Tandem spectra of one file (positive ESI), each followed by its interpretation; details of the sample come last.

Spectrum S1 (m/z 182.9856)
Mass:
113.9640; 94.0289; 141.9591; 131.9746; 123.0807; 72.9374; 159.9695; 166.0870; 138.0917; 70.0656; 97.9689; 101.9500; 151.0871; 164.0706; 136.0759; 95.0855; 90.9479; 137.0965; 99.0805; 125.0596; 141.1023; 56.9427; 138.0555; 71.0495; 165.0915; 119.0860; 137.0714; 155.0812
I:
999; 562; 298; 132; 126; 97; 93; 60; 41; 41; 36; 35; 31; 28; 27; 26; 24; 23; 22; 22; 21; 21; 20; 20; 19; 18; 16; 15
Likely iron adduct ion: FeC5H7N2O2+. Retention time: 1.3 min.

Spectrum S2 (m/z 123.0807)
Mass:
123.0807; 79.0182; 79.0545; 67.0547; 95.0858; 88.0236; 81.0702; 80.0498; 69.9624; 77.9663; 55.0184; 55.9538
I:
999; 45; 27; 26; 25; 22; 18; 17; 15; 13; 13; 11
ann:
-; C5H3O+ loss of C3H8; C6H7+ loss of C2H4O; C5H7+ loss of C3H4O; C7H11+ loss of CO; -; C6H9+ loss of C2H2O; -; -; -; C3H3O+ loss of C5H8; -
Likely formula C8H10O ([M+H]+, ion C8H11O+). Retention time: 1.4 min.

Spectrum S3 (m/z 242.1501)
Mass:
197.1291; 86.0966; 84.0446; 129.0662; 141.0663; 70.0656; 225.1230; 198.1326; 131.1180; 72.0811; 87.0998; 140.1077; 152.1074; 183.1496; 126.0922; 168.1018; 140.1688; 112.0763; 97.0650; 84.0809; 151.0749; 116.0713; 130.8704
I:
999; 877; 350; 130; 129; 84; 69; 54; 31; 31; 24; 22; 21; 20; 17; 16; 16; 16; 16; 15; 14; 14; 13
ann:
C10H17N2O2+ loss of CH3NO; C5H12N+; C4H6NO+; C5H9N2O2+; C6H9N2O2+; C4H8N+; C11H17N2O3+ loss of NH3; -; -; -; -; -; -; -; -; -; -; -; -; -; -; -; -
Tentatively CC(C)CC1NC(=O)C(CCC(N)=O)NC1=O or a related isomer (C11H19N3O3, [M+H]+). Likely class: Carboxylic acids and derivatives. Retention time: 1.4 min.
Candidates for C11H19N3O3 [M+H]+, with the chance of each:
  CC(C)CC1NC(=O)C(CCC(N)=O)NC1=O 51%
  CC(C)CC(NC(=O)C1CCC(=O)N1)C(N)=O 14%
  not listed 35%

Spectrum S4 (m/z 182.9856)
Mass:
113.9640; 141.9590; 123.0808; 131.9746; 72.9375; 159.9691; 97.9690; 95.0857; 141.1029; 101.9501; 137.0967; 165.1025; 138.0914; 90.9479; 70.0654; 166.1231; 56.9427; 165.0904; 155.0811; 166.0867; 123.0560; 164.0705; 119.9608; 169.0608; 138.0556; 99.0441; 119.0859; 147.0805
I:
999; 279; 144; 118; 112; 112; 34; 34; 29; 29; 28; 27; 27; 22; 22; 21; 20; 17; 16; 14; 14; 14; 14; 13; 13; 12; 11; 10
Likely inorganic or metal-containing ion. Retention time: 1.4 min.

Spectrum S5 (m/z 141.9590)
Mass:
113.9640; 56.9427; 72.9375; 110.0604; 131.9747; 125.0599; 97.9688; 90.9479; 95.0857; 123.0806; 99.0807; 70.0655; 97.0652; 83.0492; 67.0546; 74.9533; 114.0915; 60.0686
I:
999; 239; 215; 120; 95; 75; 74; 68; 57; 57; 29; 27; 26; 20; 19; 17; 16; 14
Likely iron adduct ion: FeC3H4NO2+. Retention time: 1.4 min.

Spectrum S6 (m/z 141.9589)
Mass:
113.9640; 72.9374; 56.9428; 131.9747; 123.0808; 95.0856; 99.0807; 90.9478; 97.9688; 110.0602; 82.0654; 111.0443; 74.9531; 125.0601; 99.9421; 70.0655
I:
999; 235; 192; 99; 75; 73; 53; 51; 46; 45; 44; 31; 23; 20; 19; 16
Likely iron adduct ion: FeC3H4NO2+. Retention time: 1.5 min.

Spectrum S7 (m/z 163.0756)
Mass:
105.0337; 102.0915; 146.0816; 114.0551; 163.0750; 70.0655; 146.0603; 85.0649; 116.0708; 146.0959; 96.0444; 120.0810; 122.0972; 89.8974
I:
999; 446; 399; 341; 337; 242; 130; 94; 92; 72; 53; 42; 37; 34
Low-mass fragments fit 102.0915 C5H12NO+, 96.0444 C5H6NO+, 85.0649 C5H9O+, 70.0655 C4H8N+. Retention time: 1.3 min.

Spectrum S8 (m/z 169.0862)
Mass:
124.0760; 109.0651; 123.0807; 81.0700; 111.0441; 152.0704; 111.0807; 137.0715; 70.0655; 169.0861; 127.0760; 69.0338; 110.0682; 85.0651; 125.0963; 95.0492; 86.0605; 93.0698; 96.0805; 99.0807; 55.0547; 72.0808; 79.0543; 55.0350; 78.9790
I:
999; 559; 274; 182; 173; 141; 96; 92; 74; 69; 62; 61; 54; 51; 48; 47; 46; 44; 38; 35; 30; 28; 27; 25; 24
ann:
-; C7H9O+ loss of C2H4O2; -; C6H9+ loss of C3H4O3; C6H7O2+ loss of C3H6O; -; C7H11O+ loss of C2H2O2; -; -; C9H13O3+ (precursor); C7H11O2+ loss of C2H2O; C4H5O+; -; C5H9O+ loss of C4H4O2; C8H13O+ loss of CO2; C6H7O+ loss of C3H6O2; -; C7H9+ loss of C2H4O3; -; -; -; -; -; -; -
Likely formula C9H12O3 ([M+H]+, ion C9H13O3+). This scan alone may not settle the call. Retention time: 1.4 min.

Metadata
Sample origin: Homo sapiens
Mass spectrometer: Q Exactive
Treatment: peroxymonosulfate bleaching
Material: tooth crown (enamel and dentin)
Method: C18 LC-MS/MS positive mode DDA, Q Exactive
Title: phase 3 300 human teeth samples
Tags: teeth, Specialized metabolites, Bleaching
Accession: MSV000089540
